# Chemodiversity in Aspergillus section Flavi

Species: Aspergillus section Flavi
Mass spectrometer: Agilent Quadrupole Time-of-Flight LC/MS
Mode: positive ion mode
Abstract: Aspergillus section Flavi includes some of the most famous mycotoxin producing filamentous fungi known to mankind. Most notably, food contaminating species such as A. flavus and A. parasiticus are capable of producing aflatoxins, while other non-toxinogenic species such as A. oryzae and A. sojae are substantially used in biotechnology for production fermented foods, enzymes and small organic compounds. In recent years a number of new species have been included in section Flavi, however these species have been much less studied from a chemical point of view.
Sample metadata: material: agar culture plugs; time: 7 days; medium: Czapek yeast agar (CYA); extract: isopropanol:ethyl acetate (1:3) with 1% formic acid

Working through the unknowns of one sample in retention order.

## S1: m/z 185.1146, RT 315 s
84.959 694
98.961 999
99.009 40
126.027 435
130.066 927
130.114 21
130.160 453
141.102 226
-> Reads as inorganic or metal-containing ion. This scan alone may not settle the call.

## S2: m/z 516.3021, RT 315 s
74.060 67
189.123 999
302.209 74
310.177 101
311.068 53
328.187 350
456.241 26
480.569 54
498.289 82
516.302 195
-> Best ion formula, uncertain: C23H42N5O8+. This scan alone may not settle the call.
Annotated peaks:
m/z 74.060 C3H8NO+
m/z 189.123 C8H17N2O3+
m/z 328.187 C15H26N3O5+ (loss of C8H16N2O3)
m/z 516.302 precursor
Structure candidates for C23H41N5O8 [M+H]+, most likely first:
0.08 CC(C)CC(NC(=O)C(CC(C)C)NC(=O)C(CC(=O)O)NC(=O)C(N)C(C)C)C(=O)NCC(=O)O
0.05 CC(C)CC(NC(=O)C(CC(C)C)NC(=O)C(CCC(=O)O)NC(=O)C(C)(C)N)C(=O)NCC(=O)O (in silico)
0.87 none of these

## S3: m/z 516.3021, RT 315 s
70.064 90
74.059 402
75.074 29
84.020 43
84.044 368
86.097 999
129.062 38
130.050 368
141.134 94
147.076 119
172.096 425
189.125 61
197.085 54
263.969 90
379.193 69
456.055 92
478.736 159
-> Best ion formula, uncertain: C23H42N5O8+. This scan alone may not settle the call.
Annotated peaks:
m/z 70.064 C4H8N+
m/z 74.059 C3H8NO+
m/z 84.044 C4H6NO+
m/z 86.097 C5H12N+
m/z 130.050 C5H8NO3+
m/z 147.076 C5H11N2O3+
m/z 172.096 C8H14NO3+
Structure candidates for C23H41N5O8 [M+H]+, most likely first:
0.08 CC(C)CC(NC(=O)C(CC(C)C)NC(=O)C(CC(=O)O)NC(=O)C(N)C(C)C)C(=O)NCC(=O)O
0.05 CC(C)CC(NC(=O)C(CC(C)C)NC(=O)C(CCC(=O)O)NC(=O)C(C)(C)N)C(=O)NCC(=O)O (in silico)
0.87 none of these

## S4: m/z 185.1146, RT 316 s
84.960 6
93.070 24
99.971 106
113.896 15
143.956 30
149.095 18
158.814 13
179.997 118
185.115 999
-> Reads as inorganic or metal-containing ion. This scan alone may not settle the call.

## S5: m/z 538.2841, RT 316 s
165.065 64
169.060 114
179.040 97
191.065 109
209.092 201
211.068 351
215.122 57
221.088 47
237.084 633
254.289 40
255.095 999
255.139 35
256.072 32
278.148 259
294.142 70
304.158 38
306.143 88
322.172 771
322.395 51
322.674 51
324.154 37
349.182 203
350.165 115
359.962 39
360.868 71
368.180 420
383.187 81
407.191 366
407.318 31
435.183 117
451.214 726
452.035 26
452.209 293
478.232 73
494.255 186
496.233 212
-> Best ion formula, uncertain: C23H41N5NaO8+. Another ion of the same compound would help confirm this.
Annotated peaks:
m/z 169.060 C7H9N2O3+
m/z 191.065 C6H11N2O5+
m/z 209.092 C10H13N2O3+
m/z 221.088 C6H13N4O5+
m/z 237.084 C9H14N2NaO4+
m/z 255.095 C9H16N2NaO5+
m/z 294.142 C12H21N3NaO4+
m/z 306.143 C13H21N3NaO4+
m/z 349.182 C14H30NaO8+ (loss of C9H11N5)
m/z 407.191 C17H28N4NaO6+ (loss of C6H13NO2)
m/z 435.183 C18H28N4NaO7+ (loss of C5H13NO)
m/z 451.214 C19H32N4NaO7+ (loss of C4H9NO)
m/z 452.209 C18H31N5NaO7+ (loss of C5H10O)

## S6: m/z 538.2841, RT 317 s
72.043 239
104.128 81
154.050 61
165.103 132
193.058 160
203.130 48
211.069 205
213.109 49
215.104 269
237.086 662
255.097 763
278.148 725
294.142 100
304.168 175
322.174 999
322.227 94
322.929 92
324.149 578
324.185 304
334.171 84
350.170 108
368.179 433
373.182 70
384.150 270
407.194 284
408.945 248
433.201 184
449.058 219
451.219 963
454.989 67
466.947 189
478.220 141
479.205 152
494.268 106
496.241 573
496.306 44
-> Best ion formula, uncertain: C23H41N5NaO8+. Another ion of the same compound would help confirm this.
Annotated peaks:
m/z 154.050 C7H8NO3+
m/z 165.103 C9H13N2O+
m/z 193.058 C7H10N2NaO3+
m/z 211.069 C7H12N2NaO4+
m/z 213.109 C9H18NaO4+
m/z 215.104 C12H16NaO2+
m/z 237.086 C11H13N2O4+
m/z 255.097 C11H15N2O5+
m/z 304.168 C21H22NO+
m/z 322.174 C14H25N3NaO4+
m/z 322.227 C21H28N3+
m/z 324.149 C8H23N5NaO7+
m/z 334.171 C12H24N5O6+
m/z 368.179 C15H27N3NaO6+ (loss of C8H14N2O2)
m/z 373.182 C16H30NaO8+ (loss of C7H11N5)
m/z 384.150 C15H22N5O7+ (loss of C8H19NaO)
m/z 451.219 C21H31N4O7+ (loss of C2H10NNaO)
m/z 494.268 C22H39N4NaO7+•

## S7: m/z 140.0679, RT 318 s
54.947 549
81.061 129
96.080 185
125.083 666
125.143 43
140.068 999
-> Best ion formula, uncertain: C5H11NNaO2+. This scan alone may not settle the call.

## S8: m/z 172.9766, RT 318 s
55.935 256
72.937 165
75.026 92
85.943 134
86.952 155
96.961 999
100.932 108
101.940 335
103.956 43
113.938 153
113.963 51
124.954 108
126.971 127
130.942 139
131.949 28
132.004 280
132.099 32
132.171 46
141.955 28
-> Reads as inorganic or metal-containing ion.

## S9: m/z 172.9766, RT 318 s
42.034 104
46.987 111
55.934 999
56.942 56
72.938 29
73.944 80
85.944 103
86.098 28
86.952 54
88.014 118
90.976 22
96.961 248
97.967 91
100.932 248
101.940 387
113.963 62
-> Reads as inorganic or metal-containing ion.

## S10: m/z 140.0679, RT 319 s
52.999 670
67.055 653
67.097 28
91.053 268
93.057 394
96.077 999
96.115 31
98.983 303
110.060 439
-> Best ion formula, uncertain: C5H11NNaO2+. This scan alone may not settle the call.
Annotated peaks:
m/z 52.999 CH2NaO+ (loss of C4H9NO)
m/z 67.055 C5H7+ (loss of H4NNaO2)
m/z 96.077 C4H11NNa+ (loss of CO2)

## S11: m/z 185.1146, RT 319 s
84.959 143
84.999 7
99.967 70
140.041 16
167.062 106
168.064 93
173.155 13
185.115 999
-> Reads as inorganic or metal-containing ion. This scan alone may not settle the call.

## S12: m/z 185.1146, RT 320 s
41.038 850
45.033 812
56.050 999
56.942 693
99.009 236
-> The ion is C8H18NaO3+. Another ion of the same compound would help confirm this.

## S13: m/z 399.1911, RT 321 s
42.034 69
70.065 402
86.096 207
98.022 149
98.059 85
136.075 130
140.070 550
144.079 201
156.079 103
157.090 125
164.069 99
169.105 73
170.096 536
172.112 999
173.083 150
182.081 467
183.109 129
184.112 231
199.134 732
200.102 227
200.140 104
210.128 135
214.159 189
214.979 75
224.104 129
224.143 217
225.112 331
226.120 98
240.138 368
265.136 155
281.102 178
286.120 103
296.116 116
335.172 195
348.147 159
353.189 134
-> Ion C22H27N2O5+, likely [M+H]+ of C22H26N2O5; structure open.
Annotated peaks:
m/z 42.034 C2H4N+
m/z 70.065 C4H8N+
m/z 86.096 C5H12N+
m/z 98.059 C5H8NO+
m/z 136.075 C8H10NO+
m/z 140.070 C7H10NO2+
m/z 170.096 C12H12N+
m/z 172.112 C12H14N+
m/z 173.083 C11H11NO+•
m/z 182.081 C9H12NO3+
m/z 184.112 C13H14N+
m/z 210.128 C15H16N+ (loss of C7H11NO5)
m/z 214.159 C15H20N+ (loss of C7H7NO5)
m/z 224.104 C12H16O4+•
m/z 224.143 C16H18N+ (loss of C6H9NO5)
m/z 225.112 C12H17O4+ (loss of C10H10N2O)
m/z 240.138 C16H18NO+ (loss of C6H9NO4)
m/z 286.120 C17H18O4+•
m/z 296.116 C17H16N2O3+•
m/z 335.172 C18H25NO5+•
m/z 348.147 C21H20N2O3+•

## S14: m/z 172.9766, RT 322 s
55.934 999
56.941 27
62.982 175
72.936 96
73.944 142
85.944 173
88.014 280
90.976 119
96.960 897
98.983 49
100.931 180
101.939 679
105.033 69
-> Reads as inorganic or metal-containing ion.

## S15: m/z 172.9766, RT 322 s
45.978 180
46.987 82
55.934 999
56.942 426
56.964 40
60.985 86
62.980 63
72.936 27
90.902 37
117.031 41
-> Reads as inorganic or metal-containing ion.
